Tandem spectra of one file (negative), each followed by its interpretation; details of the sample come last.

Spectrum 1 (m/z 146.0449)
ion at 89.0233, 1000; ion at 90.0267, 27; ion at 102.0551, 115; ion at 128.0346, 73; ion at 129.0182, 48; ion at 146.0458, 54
C5H8NO4-; most likely C5H9NO4 as [M-H]-. No structure assigned. (p = 0.89). RT 0.8 min. Energy setting: 40.
Peaks: 146.0458 = C5H8NO4- (precursor) | 129.0182 = C5H5O4- (NH3 lost) | 128.0346 = C5H6NO3- (H2O lost) | 102.0551 = C4H8NO2- (CO2 lost) | 89.0233 = C3H5O3- (C2H3NO lost)
Candidates for C5H9NO4 [M-H]-, with the chance of each: 39% glutamic acid, NC(CCC(=O)O)C(=O)O | 61% not listed

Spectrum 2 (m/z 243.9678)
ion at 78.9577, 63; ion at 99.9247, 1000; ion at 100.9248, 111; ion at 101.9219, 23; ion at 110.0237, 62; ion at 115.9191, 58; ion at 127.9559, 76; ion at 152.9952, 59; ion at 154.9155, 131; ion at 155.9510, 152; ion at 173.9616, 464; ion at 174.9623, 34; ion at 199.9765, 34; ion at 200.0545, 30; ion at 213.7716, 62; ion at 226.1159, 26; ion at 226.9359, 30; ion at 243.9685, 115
Reads as inorganic or metal-containing ion. (p = 0.80). RT 0.8 min. Energy setting: 40.

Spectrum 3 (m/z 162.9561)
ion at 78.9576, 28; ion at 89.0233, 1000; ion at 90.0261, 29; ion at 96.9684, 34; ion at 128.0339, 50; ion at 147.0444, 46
Not annotated. The spectrum may be mixed. RT 0.8 min. Energy setting: 40.

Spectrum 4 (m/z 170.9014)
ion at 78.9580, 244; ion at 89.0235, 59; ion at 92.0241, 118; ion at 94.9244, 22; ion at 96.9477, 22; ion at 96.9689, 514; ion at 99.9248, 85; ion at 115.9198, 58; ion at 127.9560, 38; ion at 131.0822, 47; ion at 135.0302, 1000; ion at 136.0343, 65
Reads as inorganic or metal-containing ion. (p = 0.80) The spectrum may be mixed. RT 0.8 min. Energy setting: 40.

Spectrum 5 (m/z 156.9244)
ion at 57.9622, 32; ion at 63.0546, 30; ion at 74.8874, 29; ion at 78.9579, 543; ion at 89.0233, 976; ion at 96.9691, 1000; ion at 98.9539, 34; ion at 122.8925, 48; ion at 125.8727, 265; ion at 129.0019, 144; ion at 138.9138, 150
Reads as inorganic or metal-containing ion. (p = 0.80). RT 0.7 min. Energy setting: 40.

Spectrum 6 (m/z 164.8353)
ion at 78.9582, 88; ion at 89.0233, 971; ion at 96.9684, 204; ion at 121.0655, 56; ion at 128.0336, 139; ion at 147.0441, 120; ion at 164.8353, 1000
Unknown. RT 0.8 min. Energy setting: 40.

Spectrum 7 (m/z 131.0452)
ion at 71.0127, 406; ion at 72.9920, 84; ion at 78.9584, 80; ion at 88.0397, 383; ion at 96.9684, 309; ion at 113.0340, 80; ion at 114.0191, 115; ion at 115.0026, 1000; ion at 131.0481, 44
Neutral losses: NH3 to 114.0191, HNCO to 88.0397. RT 0.8 min. Energy setting: 40.

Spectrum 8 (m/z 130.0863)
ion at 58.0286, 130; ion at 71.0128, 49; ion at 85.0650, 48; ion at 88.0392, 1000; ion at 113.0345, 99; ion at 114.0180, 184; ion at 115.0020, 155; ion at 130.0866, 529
C6H12NO2-; most likely C6H13NO2 as [M-H]-. No structure assigned. (p = 0.77) The spectrum may be mixed. RT 0.7 min. Energy setting: 40.
Peaks: 130.0866 = C6H12NO2- (precursor) | 88.0392 = C3H6NO2- (C3H6 lost) | 85.0650 = C5H9O- (CH3NO lost) | 71.0128 = C3H3O2- (C3H9N lost) | 58.0286 = C2H4NO- (C4H8O lost)

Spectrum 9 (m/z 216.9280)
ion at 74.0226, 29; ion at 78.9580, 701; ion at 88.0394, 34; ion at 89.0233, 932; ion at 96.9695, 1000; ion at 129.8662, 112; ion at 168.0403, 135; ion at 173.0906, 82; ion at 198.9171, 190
Neutral losses: H2O to 198.9171. RT 0.7 min. Energy setting: 40.

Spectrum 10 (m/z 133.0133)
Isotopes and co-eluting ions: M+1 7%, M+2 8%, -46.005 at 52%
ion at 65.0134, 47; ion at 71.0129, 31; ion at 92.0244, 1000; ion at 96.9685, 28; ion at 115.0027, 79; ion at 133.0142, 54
Ion formula C4H5O5-; adduct and structure open. Much of the strong signal is not assigned to this ion. RT 0.8 min. Energy setting: 40.

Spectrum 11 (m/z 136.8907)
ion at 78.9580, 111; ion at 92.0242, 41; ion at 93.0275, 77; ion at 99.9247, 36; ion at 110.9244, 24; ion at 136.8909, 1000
Reads as inorganic or metal-containing ion. A better scan would help confirm this. (p = 0.78). RT 0.7 min. Energy setting: 40.

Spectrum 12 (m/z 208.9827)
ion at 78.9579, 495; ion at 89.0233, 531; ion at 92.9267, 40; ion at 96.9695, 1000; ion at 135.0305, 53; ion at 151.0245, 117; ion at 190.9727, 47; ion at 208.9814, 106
No confident match or formula. RT 0.8 min. Energy setting: 40.

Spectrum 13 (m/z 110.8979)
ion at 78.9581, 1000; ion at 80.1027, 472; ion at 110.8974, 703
Reads as inorganic or metal-containing ion. A better scan would help confirm this. (p = 0.77) The spectrum may be mixed. RT 0.8 min. Energy setting: 40.

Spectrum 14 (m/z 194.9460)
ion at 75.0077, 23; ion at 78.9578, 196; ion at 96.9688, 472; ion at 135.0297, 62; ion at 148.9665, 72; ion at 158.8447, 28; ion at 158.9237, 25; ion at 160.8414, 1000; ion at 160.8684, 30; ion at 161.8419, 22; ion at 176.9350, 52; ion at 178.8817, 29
Reads as inorganic or metal-containing ion. (p = 0.80). RT 0.7 min. Energy setting: 40.

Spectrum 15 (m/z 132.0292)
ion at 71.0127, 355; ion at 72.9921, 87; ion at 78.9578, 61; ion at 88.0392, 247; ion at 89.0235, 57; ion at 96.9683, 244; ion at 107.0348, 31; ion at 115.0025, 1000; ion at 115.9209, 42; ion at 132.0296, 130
Tentatively Aspartic acid, NC(CC(=O)O)C(=O)O or a related isomer (C4H7NO4, [M-H]-). (p = 0.59). RT 0.8 min. Energy setting: 40.
Peaks: 132.0296 = C4H6NO4- (precursor) | 115.0025 = C4H3O4- (NH3 lost) | 89.0235 = C3H5O3- (HNCO lost) | 88.0392 = C3H6NO2- (CO2 lost) | 72.9921 = C2HO3- (C2H5NO lost) | 71.0127 = C3H3O2- (CH3NO2 lost)
Candidates for C4H7NO4 [M-H]-, with the chance of each: 48% Aspartic acid, NC(CC(=O)O)C(=O)O | 9% 4-amino-2-hydroxy-4-oxobutanoic acid, NC(=O)CC(O)C(=O)O | 43% not listed

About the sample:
Sample origin: Homo sapiens
Instrument: Thermo Orbitrap Exploris 120
Method: negative ion mode, C18
Material: whole blood
This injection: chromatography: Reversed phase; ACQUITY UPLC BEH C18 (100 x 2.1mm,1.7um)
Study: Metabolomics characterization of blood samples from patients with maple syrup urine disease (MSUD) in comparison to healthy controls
